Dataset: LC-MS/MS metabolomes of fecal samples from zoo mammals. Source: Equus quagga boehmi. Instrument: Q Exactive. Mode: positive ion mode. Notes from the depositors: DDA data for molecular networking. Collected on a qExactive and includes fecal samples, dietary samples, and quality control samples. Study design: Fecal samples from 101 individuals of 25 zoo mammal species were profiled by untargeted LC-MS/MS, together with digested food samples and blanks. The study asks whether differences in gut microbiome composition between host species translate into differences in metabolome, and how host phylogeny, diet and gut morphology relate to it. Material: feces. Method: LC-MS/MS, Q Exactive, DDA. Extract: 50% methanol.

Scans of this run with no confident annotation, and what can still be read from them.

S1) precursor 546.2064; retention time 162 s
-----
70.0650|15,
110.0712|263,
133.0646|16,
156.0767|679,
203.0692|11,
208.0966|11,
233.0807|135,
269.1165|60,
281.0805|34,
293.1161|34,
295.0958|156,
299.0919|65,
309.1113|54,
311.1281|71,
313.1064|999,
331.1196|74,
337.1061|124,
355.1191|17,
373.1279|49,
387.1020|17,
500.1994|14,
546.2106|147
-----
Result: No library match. Ranked ion formulas (unconfirmed): C26H32N3O10+ 0.57. If right, neutral C26H31N3O10, [M+H]+. Assuming C26H32N3O10+: peaks explained: 373.1279 C20H21O7+, 337.1061 C20H17O5+, 313.1064 C18H17O5+, 311.1281 C19H19O4+, 309.1113 C19H17O4+, 299.0919 C17H15O5+, 295.0958 C18H15O4+, 269.1165 C17H17O3+, 233.0807 C13H13O4+, 156.0767 C6H10N3O2+, 110.0712 C5H8N3+.

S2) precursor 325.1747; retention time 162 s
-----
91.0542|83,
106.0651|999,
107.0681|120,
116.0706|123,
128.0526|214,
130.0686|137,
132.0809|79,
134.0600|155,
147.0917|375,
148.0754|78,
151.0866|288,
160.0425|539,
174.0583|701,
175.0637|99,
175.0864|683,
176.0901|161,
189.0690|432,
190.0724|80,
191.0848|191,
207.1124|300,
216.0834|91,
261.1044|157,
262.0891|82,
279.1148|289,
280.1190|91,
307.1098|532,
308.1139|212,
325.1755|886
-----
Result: Ion formula probably C16H25N2O5+. This ion alone may not settle the call.

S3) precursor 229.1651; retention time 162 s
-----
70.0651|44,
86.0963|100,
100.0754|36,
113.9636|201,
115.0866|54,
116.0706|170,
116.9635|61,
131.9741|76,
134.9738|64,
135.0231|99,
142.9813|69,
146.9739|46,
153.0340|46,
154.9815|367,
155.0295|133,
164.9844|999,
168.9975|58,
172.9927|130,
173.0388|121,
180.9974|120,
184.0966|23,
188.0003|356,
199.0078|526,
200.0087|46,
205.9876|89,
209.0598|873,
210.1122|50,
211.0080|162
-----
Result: Ion formula probably C10H21N4O2+. This spectrum alone may not be enough to confirm it. Much of the strong signal is not assigned to this ion.

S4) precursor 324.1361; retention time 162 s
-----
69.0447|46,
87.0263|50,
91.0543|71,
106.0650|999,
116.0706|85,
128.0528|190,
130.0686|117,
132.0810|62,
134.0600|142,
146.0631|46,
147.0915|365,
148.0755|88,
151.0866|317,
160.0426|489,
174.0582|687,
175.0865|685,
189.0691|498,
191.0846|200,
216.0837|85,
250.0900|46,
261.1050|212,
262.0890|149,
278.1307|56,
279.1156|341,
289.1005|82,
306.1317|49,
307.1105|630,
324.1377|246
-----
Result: Likely CC1(C)SC(CNC(=O)C(N)c2ccccc2)NC1C(=O)O (C15H21N3O3S, [M+H]+).
Structure candidates for C15H21N3O3S [M+H]+, most likely first: CC1(C)SC(CNC(=O)C(N)c2ccccc2)NC1C(=O)O (71%) | other (29%)
Annotated peaks: 324.1377 = C15H22N3O3S+ (precursor) | 307.1105 = C15H19N2O3S+ (NH3 lost) | 289.1005 = C15H17N2O2S+ (H2O + NH3 lost) | 279.1156 = C14H19N2O2S+ (CH3NO lost) | 262.0890 = C14H16NO2S+ (CH6N2O lost) | 261.1050 = C14H17N2OS+ (CH5NO2 lost) | 250.0900 = C13H16NO2S+ (C2H6N2O lost) | 216.0837 = C13H14NS+ (C2H8N2O3 lost) | 191.0846 = C7H15N2O2S+ (piece *NCC1NC(C(=O)O)C(C)(C)S1) | 189.0691 = C7H13N2O2S+ (piece *NCC1NC(C(=O)O)C(C)(C)S1) | 175.0865 = C10H11N2O+ (C5H11NO2S lost) | 174.0582 = C7H12NO2S+ (piece *CC1NC(C(=O)O)C(C)(C)S1) | 160.0426 = C6H10NO2S+ (piece *C1NC(C(=O)O)C(C)(C)S1) | 151.0866 = C8H11N2O+ (piece *NC(=O)C(N)c1ccccc1) | 148.0755 = C9H10NO+ (C6H12N2O2S lost) | 147.0915 = C9H11N2+ (C6H11NO3S lost) | 146.0631 = C6H12NOS+ (C9H10N2O2 lost) | 134.0600 = C8H8NO+ (piece *C(=O)C(N)c1ccccc1) | 132.0810 = C9H10N+ (C6H12N2O3S lost) | 130.0686 = C6H12NS+ (C9H10N2O3 lost) | 128.0528 = C6H10NS+ (C9H12N2O3 lost) | 116.0706 = C5H10NO2+ | 106.0650 = C7H8N+ (piece *C(N)c1ccccc1) | 91.0543 = C7H7+ benzyl/tropylium | 87.0263 = C4H7S+ | 69.0447 = C3H5N2+

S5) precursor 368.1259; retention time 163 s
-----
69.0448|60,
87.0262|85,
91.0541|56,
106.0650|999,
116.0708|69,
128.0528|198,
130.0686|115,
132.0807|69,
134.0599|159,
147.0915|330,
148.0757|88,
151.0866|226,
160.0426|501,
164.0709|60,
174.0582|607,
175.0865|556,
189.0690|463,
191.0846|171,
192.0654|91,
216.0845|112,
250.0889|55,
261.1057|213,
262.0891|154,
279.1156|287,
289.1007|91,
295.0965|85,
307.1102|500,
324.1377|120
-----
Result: Tentatively CC1(C)SC(C(NC(=O)C(N)c2ccccc2)C(=O)O)NC1C(=O)O or a related isomer (C16H21N3O5S, [M+H]+).
Structure candidates for C16H21N3O5S [M+H]+, most likely first: CC1(C)SC(C(NC(=O)C(N)c2ccccc2)C(=O)O)NC1C(=O)O (60%) | other (40%)
Annotated peaks: 324.1377 = C15H22N3O3S+ (CO2 lost) | 307.1102 = C15H19N2O3S+ (CH3NO2 lost) | 289.1007 = C15H17N2O2S+ (CH5NO3 lost) | 279.1156 = C14H19N2O2S+ (C2H3NO3 lost) | 262.0891 = C14H16NO2S+ (C2H6N2O3 lost) | 261.1057 = C14H17N2OS+ (C2H5NO4 lost) | 250.0889 = C13H16NO2S+ (C3H6N2O3 lost) | 216.0845 = C13H14NS+ (C3H8N2O5 lost) | 192.0654 = C10H10NO3+ (C6H12N2O2S lost) | 175.0865 = C10H11N2O+ (C6H11NO4S lost) | 174.0582 = C7H12NO2S+ (C9H10N2O3 lost) | 164.0709 = C9H10NO2+ | 160.0426 = C6H10NO2S+ | 151.0866 = C8H11N2O+ | 148.0757 = C9H10NO+ | 147.0915 = C9H11N2+ | 134.0599 = C8H8NO+ | 132.0807 = C9H10N+ | 130.0686 = C6H12NS+ | 128.0528 = C6H10NS+ | 116.0708 = C5H10NO2+ | 106.0650 = C7H8N+ | 91.0541 = C7H7+ | 87.0262 = C4H7S+ | 69.0448 = C3H5N2+

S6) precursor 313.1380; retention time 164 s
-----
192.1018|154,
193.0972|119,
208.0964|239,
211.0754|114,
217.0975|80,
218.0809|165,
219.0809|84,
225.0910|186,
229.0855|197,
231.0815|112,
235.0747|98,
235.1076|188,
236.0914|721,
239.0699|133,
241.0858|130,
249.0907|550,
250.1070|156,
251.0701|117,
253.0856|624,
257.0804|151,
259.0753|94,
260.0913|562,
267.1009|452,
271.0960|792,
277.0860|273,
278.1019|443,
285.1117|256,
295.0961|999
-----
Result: The ion is C14H21N2O6+. A better scan would help confirm this. Much of the strong signal is not assigned to this ion.

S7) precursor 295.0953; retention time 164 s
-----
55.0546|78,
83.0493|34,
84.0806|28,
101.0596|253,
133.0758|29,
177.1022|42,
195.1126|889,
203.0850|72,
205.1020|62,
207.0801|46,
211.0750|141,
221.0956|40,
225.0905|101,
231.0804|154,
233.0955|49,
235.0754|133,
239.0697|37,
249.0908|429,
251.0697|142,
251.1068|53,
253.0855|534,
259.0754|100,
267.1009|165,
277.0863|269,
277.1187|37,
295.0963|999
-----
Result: The ion is C18H15O4+.
Annotated peaks: 295.0963 = C18H15O4+ (precursor) | 277.0863 = C18H13O3+ (H2O lost) | 267.1009 = C17H15O3+ (CO lost) | 259.0754 = C18H11O2+ (2 H2O lost) | 253.0855 = C16H13O3+ (C2H2O lost) | 251.1068 = C17H15O2+ (CO2 lost) | 251.0697 = C16H11O3+ (C2H4O lost) | 249.0908 = C17H13O2+ (CH2O2 lost) | 239.0697 = C15H11O3+ (C3H4O lost) | 235.0754 = C16H11O2+ (C2H4O2 lost) | 233.0955 = C17H13O+ (CH2O3 lost) | 231.0804 = C17H11O+ (CH2O2 + H2O lost) | 225.0905 = C15H13O2+ (C3H2O2 lost) | 221.0956 = C16H13O+ (C2H2O3 lost) | 211.0750 = C14H11O2+ (C4H4O2 lost) | 207.0801 = C15H11O+ (C3H4O3 lost) | 205.1020 = C16H13+ (C2H2O4 lost) | 203.0850 = C16H11+ (C2H4O4 lost) | 55.0546 = C4H7+

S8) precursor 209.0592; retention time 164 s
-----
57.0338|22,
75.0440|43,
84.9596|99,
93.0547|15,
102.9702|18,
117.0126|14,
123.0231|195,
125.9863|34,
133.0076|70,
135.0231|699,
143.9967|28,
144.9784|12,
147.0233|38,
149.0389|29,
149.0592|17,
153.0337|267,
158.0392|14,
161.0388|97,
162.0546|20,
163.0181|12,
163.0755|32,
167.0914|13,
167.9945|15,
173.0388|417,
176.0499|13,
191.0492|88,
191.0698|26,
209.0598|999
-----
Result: Ion formula probably C14H9O2+. A better scan would help confirm this.

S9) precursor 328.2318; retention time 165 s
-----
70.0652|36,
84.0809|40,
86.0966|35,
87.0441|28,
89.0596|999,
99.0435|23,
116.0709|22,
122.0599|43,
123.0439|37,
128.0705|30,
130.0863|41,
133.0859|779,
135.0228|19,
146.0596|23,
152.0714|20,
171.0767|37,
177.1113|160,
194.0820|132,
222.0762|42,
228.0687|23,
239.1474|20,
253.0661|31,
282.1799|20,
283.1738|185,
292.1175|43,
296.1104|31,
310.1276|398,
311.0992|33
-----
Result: Ion formula probably C14H34NO7+.
Structure candidates for C14H30O7 [M+NH4]+, most likely first: CCOCCOCCOCCOCCOCCOCCO (8%) | CCC(O)COCCOCCOCCOCCOCCO (4%) | other (88%)
Annotated peaks: 177.1113 = C8H17O4+ (C6H17NO3 lost) | 133.0859 = C6H13O3+ (C8H21NO4 lost) | 89.0596 = C4H9O2+

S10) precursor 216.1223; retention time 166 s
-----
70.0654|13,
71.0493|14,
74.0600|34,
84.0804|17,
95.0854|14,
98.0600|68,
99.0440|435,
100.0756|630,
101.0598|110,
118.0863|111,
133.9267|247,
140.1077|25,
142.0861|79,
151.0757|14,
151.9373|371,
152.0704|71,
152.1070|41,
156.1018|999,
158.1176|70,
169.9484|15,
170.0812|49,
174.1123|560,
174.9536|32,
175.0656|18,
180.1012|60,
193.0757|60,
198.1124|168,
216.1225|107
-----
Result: Likely formula C10H17NO4 ([M+H]+, ion C10H18NO4+).
Structure candidates for C10H17NO4 [M+H]+, most likely first: 3-methyl-2-(4-oxopentanoylamino)butanoic acid, CC(=O)CCC(=O)NC(C(=O)O)C(C)C (27%) | CC(=O)CCC(=O)NCCCCC(=O)O (in silico) (3%) | other (70%)
Annotated peaks: 216.1225 = C10H18NO4+ (precursor) | 198.1124 = C10H16NO3+ (H2O lost) | 180.1012 = C10H14NO2+ (2 H2O lost) | 174.1123 = C8H16NO3+ (C2H2O lost) | 170.0812 = C8H12NO3+ (C2H6O lost) | 158.1176 = C8H16NO2+ (C2H2O2 lost) | 156.1018 = C8H14NO2+ (C2H4O2 lost) | 152.1070 = C9H14NO+ (CH2O2 + H2O lost) | 152.0704 = C8H10NO2+ (C2H8O2 lost) | 142.0861 = C7H12NO2+ (C3H6O2 lost) | 118.0863 = C5H12NO2+ (C5H6O2 lost) | 101.0598 = C5H9O2+ (C5H9NO2 lost) | 100.0756 = C5H10NO+ (C5H8O3 lost) | 99.0440 = C5H7O2+ (C5H11NO2 lost) | 98.0600 = C5H8NO+ (C5H10O3 lost)

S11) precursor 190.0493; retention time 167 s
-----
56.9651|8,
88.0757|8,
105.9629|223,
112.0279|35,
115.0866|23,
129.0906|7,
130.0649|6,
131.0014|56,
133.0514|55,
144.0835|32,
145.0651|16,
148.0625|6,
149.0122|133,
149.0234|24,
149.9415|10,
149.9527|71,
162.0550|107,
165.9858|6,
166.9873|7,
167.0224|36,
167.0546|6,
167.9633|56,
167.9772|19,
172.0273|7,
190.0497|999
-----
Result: Ion formula probably C10H8NO3+. May be an in-source fragment.

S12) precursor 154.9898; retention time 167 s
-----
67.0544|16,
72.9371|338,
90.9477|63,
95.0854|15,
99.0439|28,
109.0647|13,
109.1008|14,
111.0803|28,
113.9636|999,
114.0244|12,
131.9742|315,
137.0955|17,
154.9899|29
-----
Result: Reads as inorganic or metal-containing ion.

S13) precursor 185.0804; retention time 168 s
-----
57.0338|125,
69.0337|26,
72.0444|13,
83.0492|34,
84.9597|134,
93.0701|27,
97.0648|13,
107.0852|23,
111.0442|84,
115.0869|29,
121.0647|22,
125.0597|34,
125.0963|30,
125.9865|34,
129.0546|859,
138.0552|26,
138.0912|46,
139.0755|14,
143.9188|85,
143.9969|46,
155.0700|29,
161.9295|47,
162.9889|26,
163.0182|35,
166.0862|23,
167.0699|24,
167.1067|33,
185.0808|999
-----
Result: Likely formula C9H12O4 ([M+H]+, ion C9H13O4+).
Structure candidates for C9H12O4 [M+H]+, most likely first: (2,5-dimethyl-4-oxofuran-3-yl) propanoate, CCC(=O)OC1=C(C)OC(C)C1=O (44%) | Annularin H, CCC(=O)CC1OC(=O)C=C1OC (6%) | CC1=C(OCC2CO2)C(=O)C(C)O1 (in silico) (3%) | other (47%)
Annotated peaks: 185.0808 = C9H13O4+ (precursor) | 129.0546 = C6H9O3+ (C3H4O lost) | 111.0442 = C6H7O2+ (C3H6O2 lost) | 83.0492 = C5H7O+ (C4H6O3 lost) | 57.0338 = C3H5O+ (C6H8O3 lost)

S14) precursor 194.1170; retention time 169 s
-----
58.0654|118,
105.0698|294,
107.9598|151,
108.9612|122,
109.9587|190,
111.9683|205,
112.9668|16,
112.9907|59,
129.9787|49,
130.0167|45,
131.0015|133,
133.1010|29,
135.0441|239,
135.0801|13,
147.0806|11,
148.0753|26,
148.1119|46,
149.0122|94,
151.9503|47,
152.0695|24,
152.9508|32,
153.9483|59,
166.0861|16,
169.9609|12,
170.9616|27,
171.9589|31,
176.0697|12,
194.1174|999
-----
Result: Likely formula C11H15NO2 ([M+H]+, ion C11H16NO2+).

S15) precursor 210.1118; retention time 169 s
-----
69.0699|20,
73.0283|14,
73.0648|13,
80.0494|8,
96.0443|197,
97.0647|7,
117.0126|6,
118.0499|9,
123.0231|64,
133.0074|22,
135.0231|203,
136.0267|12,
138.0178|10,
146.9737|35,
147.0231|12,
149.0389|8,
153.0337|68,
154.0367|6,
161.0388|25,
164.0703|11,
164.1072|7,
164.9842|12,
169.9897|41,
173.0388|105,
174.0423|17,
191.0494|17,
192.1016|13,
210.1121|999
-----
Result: Ion formula probably C11H16NO3+. This ion alone may not settle the call.

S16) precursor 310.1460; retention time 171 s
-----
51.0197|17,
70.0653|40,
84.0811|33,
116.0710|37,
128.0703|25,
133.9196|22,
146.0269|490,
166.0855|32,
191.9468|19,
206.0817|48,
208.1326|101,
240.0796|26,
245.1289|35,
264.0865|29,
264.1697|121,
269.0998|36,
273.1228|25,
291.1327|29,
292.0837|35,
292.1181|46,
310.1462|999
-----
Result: Likely formula C16H23NO3S ([M+H]+, ion C16H24NO3S+). A better scan would help confirm this.
Structure candidates for C16H23NO3S [M+H]+, most likely first: CCC(C)(C)c1ccc(OCC2NC(C(=O)O)CS2)cc1 (15%) | Cc1ccc(C(C)(C)C)c(OCC2NC(C(=O)O)CS2)c1 (4%) | other (81%)
Annotated peaks: 310.1462 = C16H24NO3S+ (precursor) | 208.1326 = C12H18NO2+ (C4H6OS lost) | 206.0817 = C11H12NO3+ (C5H12S lost) | 166.0855 = C9H12NO2+ (C7H12OS lost) | 146.0269 = C5H8NO2S+ (C11H16O lost) | 128.0703 = C6H10NO2+ (C10H14OS lost) | 116.0710 = C5H10NO2+ (C11H14OS lost) | 84.0811 = C5H10N+ | 70.0653 = C4H8N+

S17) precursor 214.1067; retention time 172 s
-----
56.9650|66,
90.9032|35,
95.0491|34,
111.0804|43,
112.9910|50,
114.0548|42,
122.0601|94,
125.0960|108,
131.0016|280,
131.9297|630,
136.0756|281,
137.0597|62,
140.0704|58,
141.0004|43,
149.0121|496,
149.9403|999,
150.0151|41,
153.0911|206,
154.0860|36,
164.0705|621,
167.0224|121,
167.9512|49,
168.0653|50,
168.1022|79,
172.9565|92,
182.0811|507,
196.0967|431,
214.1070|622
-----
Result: Likely formula C10H15NO4 ([M+H]+, ion C10H16NO4+).

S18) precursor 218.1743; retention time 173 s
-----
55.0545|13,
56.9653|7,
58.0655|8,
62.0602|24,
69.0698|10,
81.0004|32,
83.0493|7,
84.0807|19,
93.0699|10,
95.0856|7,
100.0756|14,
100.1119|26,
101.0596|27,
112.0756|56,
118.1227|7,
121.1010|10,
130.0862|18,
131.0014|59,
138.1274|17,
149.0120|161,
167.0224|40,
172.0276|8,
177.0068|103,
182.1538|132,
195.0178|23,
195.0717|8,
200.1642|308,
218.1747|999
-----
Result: [M+H]+ of C11H23NO3; best candidate, uncertain: 9-(2-hydroxyethylamino)nonanoic acid, O=C(O)CCCCCCCCNCCO.
Structure candidates for C11H23NO3 [M+H]+, most likely first: 9-(2-hydroxyethylamino)nonanoic acid, O=C(O)CCCCCCCCNCCO (50%) | 8-(3-hydroxypropylamino)octanoic acid, O=C(O)CCCCCCCNCCCO (3%) | 11-(hydroxyamino)undecanoic acid, O=C(O)CCCCCCCCCCNO (3%) | other (44%)
Annotated peaks: 218.1747 = C11H24NO3+ (precursor) | 200.1642 = C11H22NO2+ (H2O lost) | 182.1538 = C11H20NO+ (2 H2O lost) | 138.1274 = C9H16N+ (C2H8O3 lost) | 130.0862 = C6H12NO2+ (C5H12O lost) | 112.0756 = C6H10NO+ (C5H14O2 lost) | 101.0596 = C5H9O2+ (C6H15NO lost) | 100.1119 = C6H14N+ (C5H10O3 lost) | 100.0756 = C5H10NO+ (C6H14O2 lost) | 84.0807 = C5H10N+ (C6H14O3 lost) | 62.0602 = C2H8NO+ (C9H16O2 lost) | 55.0545 = C4H7+ (C7H17NO3 lost)

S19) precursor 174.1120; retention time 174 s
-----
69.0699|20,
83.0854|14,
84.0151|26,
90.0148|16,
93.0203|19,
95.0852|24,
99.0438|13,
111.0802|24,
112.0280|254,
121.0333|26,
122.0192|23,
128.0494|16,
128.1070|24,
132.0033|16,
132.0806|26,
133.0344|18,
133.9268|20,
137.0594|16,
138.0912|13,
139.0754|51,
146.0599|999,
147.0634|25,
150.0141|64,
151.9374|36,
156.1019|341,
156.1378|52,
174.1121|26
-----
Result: Likely formula C8H15NO3 ([M+H]+, ion C8H16NO3+).
